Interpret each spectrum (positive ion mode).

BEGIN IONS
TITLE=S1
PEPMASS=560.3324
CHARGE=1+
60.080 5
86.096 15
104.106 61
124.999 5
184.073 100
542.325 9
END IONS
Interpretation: Likely formula C28H50NO8P ([M+H]+, ion C28H51NO8P+). Likely class: Glycerophospholipids. Retention time: 12.6 min.
Assigned peaks: 184.073: C5H15NO4P+; 124.999: C2H6O4P+; 104.106: C5H14NO+; 86.096: C5H12N+; 60.080: C3H10N+

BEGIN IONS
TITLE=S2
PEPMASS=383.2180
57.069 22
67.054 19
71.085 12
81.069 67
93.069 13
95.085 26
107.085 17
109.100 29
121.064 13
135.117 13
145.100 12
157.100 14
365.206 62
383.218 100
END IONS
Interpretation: Likely formula C22H32O4 ([M+Na]+, ion C22H32NaO4+). Retention time: 12.6 min.
Assigned peaks: 383.218: C22H32NaO4+ precursor; 365.206: C22H30NaO3+ (H2O lost); 157.100: C12H13+; 145.100: C11H13+; 135.117: C10H15+; 121.064: C8H9O+; 109.100: C8H13+; 107.085: C8H11+; 95.085: C7H11+; 93.069: C7H9+; 81.069: C6H9+; 71.085: C5H11+; 67.054: C5H7+; 57.069: C4H9+

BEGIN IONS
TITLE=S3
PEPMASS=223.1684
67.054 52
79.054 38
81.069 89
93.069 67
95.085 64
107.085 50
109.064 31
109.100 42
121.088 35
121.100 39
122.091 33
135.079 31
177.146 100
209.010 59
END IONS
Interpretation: Ion formula C14H23O2+; adduct and structure open. Retention time: 12.6 min.
Ranked candidates for C14H22O2 [M+H]+: Rishitin, C=C(C)C1CCC2=C(C1)C(C)C(O)C(O)C2: 0.25; C=C1CCC2C(CC2(C)C)C(=O)CCC1O: 0.09; C=C1CCC(=O)C(O)CCC2C1CC2(C)C (in silico): 0.03; not listed: 0.63
Assigned peaks: 135.079: C9H11O+ (C5H12O lost); 121.100: C9H13+; 109.100: C8H13+; 109.064: C7H9O+; 107.085: C8H11+; 95.085: C7H11+; 93.069: C7H9+; 81.069: C6H9+; 79.054: C6H7+; 67.054: C5H7+

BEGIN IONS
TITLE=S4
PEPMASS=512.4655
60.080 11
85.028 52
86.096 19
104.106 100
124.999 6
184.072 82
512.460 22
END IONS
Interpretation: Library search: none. No formula scored well. Small ions: 104.106 C5H14NO+, 86.096 C5H12N+, 85.028 C4H5O2+, 60.080 C3H10N+. Commonly read as 104.106 (choline), 85.028 (the acylcarnitine marker), though other structures fit. Retention time: 12.6 min.

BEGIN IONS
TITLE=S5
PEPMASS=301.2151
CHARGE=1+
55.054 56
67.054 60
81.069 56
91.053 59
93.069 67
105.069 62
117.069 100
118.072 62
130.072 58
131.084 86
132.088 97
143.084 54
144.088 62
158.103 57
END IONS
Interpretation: Ion formula C20H29O2+; adduct and structure open. Some main peaks are unassigned, so the spectrum may be mixed. Retention time: 12.6 min.

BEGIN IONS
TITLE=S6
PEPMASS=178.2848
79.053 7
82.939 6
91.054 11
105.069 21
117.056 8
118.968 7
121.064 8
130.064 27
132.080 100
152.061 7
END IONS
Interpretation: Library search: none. No formula scored well. Retention time: 12.6 min.

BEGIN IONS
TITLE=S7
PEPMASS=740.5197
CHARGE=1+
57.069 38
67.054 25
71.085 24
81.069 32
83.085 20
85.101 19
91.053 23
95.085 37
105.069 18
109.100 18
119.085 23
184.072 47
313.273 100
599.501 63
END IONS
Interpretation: Ion formula C41H75NO8P+; adduct and structure open. Retention time: 12.6 min.
Assigned peaks: 184.072: C5H15NO4P+; 119.085: C9H11+; 109.100: C8H13+; 105.069: C8H9+; 95.085: C7H11+; 91.053: C7H7+; 85.101: C6H13+; 83.085: C6H11+; 81.069: C6H9+; 71.085: C5H11+; 67.054: C5H7+; 57.069: C4H9+

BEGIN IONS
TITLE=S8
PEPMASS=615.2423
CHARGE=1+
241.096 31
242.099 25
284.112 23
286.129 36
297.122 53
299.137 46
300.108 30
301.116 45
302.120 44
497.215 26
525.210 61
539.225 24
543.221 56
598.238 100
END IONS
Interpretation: Likely formula C33H34N4O8 ([M+H]+, ion C33H35N4O8+). Retention time: 12.6 min.
Assigned peaks: 598.238: C33H34N4O7+•; 543.221: C30H31N4O6+ (C3H4O2 lost); 539.225: C31H31N4O5+ (C2H4O3 lost); 525.210: C30H29N4O5+ (C3H6O3 lost); 497.215: C29H29N4O4+; 302.120: C11H18N4O6+•; 301.116: C16H17N2O4+; 300.108: C16H16N2O4+•; 299.137: C17H19N2O3+; 297.122: C17H17N2O3+; 286.129: C16H18N2O3+•; 284.112: C13H18NO6+; 242.099: C9H14N4O4+•; 241.096: C14H13N2O2+

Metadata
Species: Homo sapiens
Acquired on: Orbitrap Fusion Lumos
Preparation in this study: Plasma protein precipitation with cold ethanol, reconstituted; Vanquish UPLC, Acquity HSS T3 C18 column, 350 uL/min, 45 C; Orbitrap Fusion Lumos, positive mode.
Method: C18 HSS T3, positive mode
Group: suite 3 material B
Extract: cold ethanol protein precipitation
Material: plasma (NIST RM 8231 suite)
Dataset: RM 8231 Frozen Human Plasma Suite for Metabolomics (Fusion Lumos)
